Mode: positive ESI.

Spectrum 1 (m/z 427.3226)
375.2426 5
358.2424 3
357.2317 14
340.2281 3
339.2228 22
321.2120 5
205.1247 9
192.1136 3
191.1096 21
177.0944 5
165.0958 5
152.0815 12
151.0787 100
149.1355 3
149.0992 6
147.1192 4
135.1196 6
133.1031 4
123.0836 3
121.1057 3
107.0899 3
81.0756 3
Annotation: Likely formula C28H42O3 ([M+H]+, ion C28H43O3+). Much of the strong signal is not assigned to this ion. Retention time: 434 s.

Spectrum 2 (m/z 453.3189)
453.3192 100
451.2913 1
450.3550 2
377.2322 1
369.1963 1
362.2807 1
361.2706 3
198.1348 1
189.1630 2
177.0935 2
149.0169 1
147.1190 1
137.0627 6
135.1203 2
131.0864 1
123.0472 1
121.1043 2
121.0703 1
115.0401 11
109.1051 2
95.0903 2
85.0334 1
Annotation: No confident formula. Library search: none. Retention time: 413 s.

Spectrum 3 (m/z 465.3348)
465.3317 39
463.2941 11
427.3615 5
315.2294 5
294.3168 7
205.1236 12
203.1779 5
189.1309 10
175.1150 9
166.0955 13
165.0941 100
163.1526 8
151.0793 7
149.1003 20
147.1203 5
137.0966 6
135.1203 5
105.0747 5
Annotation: Composition C29H46NaO3+; not identified further. This ion alone may not settle the call. Much of the strong signal is not assigned to this ion. Retention time: 444 s.

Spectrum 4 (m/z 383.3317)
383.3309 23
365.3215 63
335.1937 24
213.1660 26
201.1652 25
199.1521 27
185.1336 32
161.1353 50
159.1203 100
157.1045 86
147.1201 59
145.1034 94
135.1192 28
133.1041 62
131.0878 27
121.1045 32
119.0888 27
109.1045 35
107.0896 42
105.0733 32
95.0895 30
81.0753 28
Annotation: Composition C27H43O+; not identified further. This scan alone may not settle the call. Much of the strong signal is not assigned to this ion. Retention time: 401 s.

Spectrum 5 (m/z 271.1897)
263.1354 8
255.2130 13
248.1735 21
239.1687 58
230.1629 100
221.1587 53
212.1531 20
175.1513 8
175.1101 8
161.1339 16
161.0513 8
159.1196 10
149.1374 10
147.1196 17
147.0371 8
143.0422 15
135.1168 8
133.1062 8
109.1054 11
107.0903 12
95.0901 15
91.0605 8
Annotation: No confident formula. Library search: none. Retention time: 432 s.

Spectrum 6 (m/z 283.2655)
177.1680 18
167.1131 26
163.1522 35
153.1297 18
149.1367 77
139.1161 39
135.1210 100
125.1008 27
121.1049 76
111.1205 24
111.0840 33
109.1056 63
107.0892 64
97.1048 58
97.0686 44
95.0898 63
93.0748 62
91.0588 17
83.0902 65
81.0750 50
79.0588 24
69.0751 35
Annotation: Best ion formula, uncertain: C18H35O2+. This scan alone may not settle the call. Much of the strong signal is not assigned to this ion. Retention time: 434 s.

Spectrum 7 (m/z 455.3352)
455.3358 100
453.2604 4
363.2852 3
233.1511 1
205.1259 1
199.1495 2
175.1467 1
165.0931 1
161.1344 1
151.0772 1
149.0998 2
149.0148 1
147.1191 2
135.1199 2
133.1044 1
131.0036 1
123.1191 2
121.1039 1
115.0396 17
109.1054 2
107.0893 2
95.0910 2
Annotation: Best ion formula, uncertain: C24H48NaO6+. This scan alone may not settle the call. Confidence 0.77. Retention time: 439 s.
Peak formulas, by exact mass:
  115.0396: C5H7O3+
  147.1191: C11H15+
  151.0772: C9H11O2+
  161.1344: C12H17+
  165.0931: C10H13O2+
  199.1495: C15H19+
  455.3358: C24H48NaO6+ precursor

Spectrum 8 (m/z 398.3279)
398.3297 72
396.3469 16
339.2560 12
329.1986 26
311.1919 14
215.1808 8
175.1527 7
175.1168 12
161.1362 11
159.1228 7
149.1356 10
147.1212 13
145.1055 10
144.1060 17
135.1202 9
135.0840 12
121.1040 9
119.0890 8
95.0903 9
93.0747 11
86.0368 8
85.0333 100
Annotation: Best ion formula, uncertain: C23H44NO4+. Much of the strong signal is not assigned to this ion. Retention time: 390 s.

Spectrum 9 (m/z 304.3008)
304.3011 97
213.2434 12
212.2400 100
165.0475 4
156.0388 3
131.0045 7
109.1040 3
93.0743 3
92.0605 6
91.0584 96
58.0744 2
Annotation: Composition C21H38N+; not identified further. This scan alone may not settle the call. Retention time: 386 s.

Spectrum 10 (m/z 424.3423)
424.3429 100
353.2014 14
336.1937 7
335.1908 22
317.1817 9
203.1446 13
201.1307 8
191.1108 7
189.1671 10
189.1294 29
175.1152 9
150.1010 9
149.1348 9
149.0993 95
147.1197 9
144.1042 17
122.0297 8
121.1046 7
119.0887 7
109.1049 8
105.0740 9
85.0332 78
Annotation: Best ion formula, uncertain: C25H46NO4+. This scan alone may not settle the call. Much of the strong signal is not assigned to this ion. Retention time: 401 s.

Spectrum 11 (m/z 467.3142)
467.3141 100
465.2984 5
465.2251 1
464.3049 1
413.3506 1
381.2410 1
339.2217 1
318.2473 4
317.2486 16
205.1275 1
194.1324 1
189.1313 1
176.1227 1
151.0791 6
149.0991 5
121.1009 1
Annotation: Best ion formula, uncertain: C28H44NaO4+. This scan alone may not settle the call. Retention time: 433 s.

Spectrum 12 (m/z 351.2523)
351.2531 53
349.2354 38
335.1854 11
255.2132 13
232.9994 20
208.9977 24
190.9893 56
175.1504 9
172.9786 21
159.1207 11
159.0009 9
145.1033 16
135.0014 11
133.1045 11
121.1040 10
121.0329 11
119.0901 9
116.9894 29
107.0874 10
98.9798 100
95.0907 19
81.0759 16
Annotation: No confident formula. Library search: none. Retention time: 410 s.

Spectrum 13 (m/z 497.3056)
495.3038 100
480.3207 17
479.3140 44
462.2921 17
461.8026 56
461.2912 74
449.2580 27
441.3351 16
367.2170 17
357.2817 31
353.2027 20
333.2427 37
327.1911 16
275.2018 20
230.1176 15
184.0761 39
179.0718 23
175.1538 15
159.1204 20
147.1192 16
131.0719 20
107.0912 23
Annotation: No confident formula. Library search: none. Retention time: 381 s.

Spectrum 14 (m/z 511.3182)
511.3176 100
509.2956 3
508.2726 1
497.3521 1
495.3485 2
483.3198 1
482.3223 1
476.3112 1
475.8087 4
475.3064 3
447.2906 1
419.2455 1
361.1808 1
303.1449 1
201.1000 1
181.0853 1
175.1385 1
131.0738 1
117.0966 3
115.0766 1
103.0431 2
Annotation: Best ion formula, uncertain: C26H49NaO6P+. This ion alone may not settle the call. Retention time: 411 s.

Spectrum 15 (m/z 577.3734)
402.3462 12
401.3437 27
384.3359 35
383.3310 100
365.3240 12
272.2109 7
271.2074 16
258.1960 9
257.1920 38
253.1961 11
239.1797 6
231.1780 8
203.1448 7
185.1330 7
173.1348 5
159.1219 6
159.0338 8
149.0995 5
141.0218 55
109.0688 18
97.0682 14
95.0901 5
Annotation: Likely formula C33H52O8 ([M+H]+, ion C33H53O8+). Retention time: 392 s.

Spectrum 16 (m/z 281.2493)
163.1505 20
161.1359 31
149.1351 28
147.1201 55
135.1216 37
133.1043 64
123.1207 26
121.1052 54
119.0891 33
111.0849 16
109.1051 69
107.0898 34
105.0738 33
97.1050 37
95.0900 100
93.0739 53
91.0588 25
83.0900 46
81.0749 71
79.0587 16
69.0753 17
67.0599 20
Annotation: Composition C18H33O2+; not identified further. Much of the strong signal is not assigned to this ion. Retention time: 405 s.

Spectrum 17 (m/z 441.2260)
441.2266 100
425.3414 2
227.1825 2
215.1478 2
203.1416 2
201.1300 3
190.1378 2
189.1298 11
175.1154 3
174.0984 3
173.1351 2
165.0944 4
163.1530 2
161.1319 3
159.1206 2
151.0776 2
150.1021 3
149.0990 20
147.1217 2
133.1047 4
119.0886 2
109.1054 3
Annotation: Best ion formula, uncertain: C24H34NaO6+. Retention time: 418 s.

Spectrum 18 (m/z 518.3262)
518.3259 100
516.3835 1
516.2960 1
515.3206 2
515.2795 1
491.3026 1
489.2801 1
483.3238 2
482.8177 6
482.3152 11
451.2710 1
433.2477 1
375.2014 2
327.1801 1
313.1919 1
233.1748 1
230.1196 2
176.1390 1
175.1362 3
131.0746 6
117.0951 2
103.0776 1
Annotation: Best ion formula, uncertain: C26H49NO7P+. This scan alone may not settle the call. Retention time: 424 s.

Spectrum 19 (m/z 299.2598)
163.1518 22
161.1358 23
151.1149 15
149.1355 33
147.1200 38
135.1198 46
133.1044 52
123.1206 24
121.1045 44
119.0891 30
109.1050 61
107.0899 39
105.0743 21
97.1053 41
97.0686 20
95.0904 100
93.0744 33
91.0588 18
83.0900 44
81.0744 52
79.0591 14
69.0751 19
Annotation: Composition C18H35O3+; not identified further. This scan alone may not settle the call. Much of the strong signal is not assigned to this ion. Retention time: 405 s.

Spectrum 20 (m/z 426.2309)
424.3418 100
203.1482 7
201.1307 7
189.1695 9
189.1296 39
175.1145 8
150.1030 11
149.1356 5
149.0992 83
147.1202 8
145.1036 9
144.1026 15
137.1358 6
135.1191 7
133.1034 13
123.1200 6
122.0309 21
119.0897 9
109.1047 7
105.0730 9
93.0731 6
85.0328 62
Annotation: No confident formula. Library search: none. Retention time: 399 s.

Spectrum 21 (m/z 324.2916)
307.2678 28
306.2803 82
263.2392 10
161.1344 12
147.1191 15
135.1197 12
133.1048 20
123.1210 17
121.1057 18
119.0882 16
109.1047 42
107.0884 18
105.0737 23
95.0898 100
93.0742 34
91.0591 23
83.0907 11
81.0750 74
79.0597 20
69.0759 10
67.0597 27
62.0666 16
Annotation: Composition C20H38NO2+; not identified further. This scan alone may not settle the call. Much of the strong signal is not assigned to this ion. Retention time: 436 s.

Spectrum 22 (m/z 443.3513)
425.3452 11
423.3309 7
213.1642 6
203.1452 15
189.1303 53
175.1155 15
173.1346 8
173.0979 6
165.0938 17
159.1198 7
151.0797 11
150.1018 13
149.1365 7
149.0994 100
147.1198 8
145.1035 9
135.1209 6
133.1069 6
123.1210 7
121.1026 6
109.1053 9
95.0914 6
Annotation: Best ion formula, uncertain: C29H47O3+. This scan alone may not settle the call. Much of the strong signal is not assigned to this ion. Retention time: 404 s.

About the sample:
Species: Mus musculus
MS platform: impact
Study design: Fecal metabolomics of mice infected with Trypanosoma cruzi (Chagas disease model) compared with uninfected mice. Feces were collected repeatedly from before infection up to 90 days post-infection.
Run details: material: feces; method: LC-MS C18 positive ESI, maXis Impact; health: healthy; treatment: uninfected control; time: day 7 post-infection; latitude and longitude as deposited: 32.84 N, 117.26 W; infection phase: post; extract: 50% methanol
